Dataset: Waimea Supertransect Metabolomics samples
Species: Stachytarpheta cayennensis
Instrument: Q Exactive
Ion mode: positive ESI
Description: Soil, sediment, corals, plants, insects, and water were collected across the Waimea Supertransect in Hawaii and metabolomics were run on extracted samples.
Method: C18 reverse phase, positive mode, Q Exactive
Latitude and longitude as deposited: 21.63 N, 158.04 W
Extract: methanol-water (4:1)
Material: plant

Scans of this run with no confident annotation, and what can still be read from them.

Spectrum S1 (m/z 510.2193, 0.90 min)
86.061; 112 (C4H8NO+)
87.045; 362 (C4H7O2+)
104.071; 999 (C4H10NO2+)
209.081; 50 (C11H13O4+)
Result: Ion formula probably C21H36NO13+.

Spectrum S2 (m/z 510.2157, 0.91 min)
86.061; 109 (C4H8NO+)
87.045; 370 (C4H7O2+)
104.071; 999 (C4H10NO2+)
209.081; 53 (C11H13O4+)
Result: Ion formula probably C21H36NO13+.

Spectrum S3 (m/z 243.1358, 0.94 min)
81.034; 64
81.045; 84 (C4H5N2+ (loss of C8H10N4))
83.061; 165 (C4H7N2+ (loss of C8H8N4))
85.029; 261
97.029; 133
99.045; 119
99.056; 462
115.964; 72
120.056; 115 (C6H6N3+ (loss of C6H9N3))
127.039; 151
134.071; 126 (C7H8N3+ (loss of C5H7N3))
145.050; 67
161.082; 845 (C8H9N4+ (loss of C4H6N2))
163.098; 77 (C8H11N4+ (loss of C4H4N2))
165.066; 72
175.098; 65 (C9H11N4+ (loss of C3H4N2))
179.093; 203
202.109; 999 (C10H12N5+ (loss of C2H3N))
216.124; 76 (C11H14N5+ (loss of HCN))
220.119; 426
225.088; 71
243.135; 370 (C12H15N6+ (precursor))
Result: Ion formula probably C12H15N6+. Another ion of the same compound would help confirm this.

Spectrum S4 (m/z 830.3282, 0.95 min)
149.060; 42 (C9H9O2+)
177.055; 152 (C10H9O3+)
191.070; 40 (C11H11O3+)
195.065; 109 (C10H11O4+)
209.081; 999 (C11H13O4+)
227.091; 24
Result: C34H56NO22+; most likely C17H26O11 as [2M+NH4]+. No structure assigned. Another ion of the same compound would help confirm this.

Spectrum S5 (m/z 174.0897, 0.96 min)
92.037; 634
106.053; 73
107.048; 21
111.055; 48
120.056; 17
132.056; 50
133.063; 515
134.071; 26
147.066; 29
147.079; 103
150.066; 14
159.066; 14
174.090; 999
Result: Losses from the precursor: HCN to 147.079. Fragments with one fitting formula: 132.056 C7H6N3+.

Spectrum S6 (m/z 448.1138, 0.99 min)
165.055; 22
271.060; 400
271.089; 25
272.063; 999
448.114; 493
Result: Tentative formulas, best first: C23H18N3O7+ 0.48.

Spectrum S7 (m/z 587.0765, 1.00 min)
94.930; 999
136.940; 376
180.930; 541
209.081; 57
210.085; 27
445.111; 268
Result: Likely inorganic or metal-containing ion.

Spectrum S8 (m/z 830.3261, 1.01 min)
149.060; 42 (C9H9O2+)
177.055; 139 (C10H9O3+)
191.070; 34
195.065; 106 (C10H11O4+)
209.081; 999 (C11H13O4+)
227.092; 27
Result: C34H56NO22+; most likely C17H26O11 as [2M+NH4]+. No structure assigned. Another ion of the same compound would help confirm this.

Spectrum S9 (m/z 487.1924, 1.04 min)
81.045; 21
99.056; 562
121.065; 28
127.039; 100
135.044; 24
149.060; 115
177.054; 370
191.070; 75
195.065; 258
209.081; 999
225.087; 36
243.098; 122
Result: Fragments with one fitting formula: 127.039 C6H7O3+, 99.056 C4H7N2O+.

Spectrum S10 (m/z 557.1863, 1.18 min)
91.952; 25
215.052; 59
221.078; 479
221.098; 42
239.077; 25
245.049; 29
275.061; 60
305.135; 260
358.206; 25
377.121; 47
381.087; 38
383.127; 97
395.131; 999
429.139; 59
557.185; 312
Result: C23H34NaO14+; most likely C23H34O14 as [M+Na]+. No structure assigned.

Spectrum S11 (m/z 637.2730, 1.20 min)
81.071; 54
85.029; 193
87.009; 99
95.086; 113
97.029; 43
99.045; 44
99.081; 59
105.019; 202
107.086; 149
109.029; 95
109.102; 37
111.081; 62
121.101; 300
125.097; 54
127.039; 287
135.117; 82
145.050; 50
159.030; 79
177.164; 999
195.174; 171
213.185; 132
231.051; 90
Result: Fragments with one fitting formula: 159.030 C6H7O5+, 145.050 C6H9O4+, 135.117 C10H15+, 127.039 C6H7O3+, 125.097 C8H13O+, 121.101 C9H13+, 111.081 C7H11O+, 109.029 C6H5O2+, 107.086 C8H11+, 105.019 C3H5O4+, 99.081 C6H11O+, 95.086 C7H11+, 85.029 C4H5O2+.

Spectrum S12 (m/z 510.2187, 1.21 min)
86.061; 113 (C4H8NO+)
87.045; 305 (C4H7O2+)
104.071; 999 (C4H10NO2+)
177.055; 29
209.080; 52
Result: Ion formula probably C21H36NO13+.

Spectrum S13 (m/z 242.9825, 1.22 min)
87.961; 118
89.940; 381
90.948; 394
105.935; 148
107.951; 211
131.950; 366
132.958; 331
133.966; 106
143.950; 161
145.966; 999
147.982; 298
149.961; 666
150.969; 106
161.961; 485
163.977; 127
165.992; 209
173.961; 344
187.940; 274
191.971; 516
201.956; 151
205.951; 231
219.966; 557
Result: Likely inorganic or metal-containing ion.

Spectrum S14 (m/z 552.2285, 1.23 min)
79.055; 108 (C6H7+)
81.071; 36
85.029; 54 (C4H5O2+)
91.054; 42 (C7H7+)
93.071; 34
107.050; 54 (C7H7O+)
107.086; 670 (C8H11+)
109.102; 23
125.060; 33
135.080; 494 (C9H11O+)
149.096; 27
153.091; 255 (C9H13O2+)
163.075; 999 (C10H11O2+)
177.091; 25
181.050; 29
181.086; 157 (C10H13O3+)
195.102; 41 (C11H15O3+)
209.082; 43 (C11H13O4+)
265.144; 35
283.155; 33
309.133; 548 (C16H21O6+)
327.144; 670
Result: C23H38NO14+; most likely C23H34O14 as [M+NH4]+. No structure assigned.

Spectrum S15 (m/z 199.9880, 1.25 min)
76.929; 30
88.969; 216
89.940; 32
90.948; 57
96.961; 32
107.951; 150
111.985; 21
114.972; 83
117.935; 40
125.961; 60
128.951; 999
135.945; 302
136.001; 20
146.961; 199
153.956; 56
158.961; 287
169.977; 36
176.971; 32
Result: Likely inorganic or metal-containing ion.

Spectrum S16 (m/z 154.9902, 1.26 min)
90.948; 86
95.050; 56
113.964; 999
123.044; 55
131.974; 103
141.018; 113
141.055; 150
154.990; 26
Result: Probably not a sample metabolite as such: iron adduct ion, FeC4H7N2O+.

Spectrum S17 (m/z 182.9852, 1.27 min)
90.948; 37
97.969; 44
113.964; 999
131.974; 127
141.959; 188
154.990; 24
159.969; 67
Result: Likely inorganic or metal-containing ion.

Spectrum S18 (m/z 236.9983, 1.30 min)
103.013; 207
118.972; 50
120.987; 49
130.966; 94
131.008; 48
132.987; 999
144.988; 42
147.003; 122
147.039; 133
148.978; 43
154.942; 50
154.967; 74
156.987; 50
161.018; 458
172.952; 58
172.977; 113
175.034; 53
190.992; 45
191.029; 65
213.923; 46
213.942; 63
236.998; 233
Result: Likely inorganic or metal-containing ion. This scan alone may not settle the call.

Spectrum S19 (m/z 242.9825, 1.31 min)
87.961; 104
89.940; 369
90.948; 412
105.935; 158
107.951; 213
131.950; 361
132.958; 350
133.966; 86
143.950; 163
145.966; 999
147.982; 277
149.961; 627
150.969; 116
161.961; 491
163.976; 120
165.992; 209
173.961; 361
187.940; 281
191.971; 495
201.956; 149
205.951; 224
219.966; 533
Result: Likely inorganic or metal-containing ion.

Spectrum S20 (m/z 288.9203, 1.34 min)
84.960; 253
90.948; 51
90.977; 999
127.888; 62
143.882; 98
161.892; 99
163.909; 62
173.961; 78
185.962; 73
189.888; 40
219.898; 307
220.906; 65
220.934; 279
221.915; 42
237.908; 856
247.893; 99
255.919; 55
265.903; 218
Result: Likely inorganic or metal-containing ion.

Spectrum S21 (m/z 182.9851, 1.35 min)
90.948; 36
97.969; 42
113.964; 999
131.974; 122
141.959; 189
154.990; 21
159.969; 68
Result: Likely inorganic or metal-containing ion.

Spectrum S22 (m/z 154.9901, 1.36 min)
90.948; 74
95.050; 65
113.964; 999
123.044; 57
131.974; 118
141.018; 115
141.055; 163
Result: Probably not a sample metabolite as such: iron adduct ion, FeC4H7N2O+.
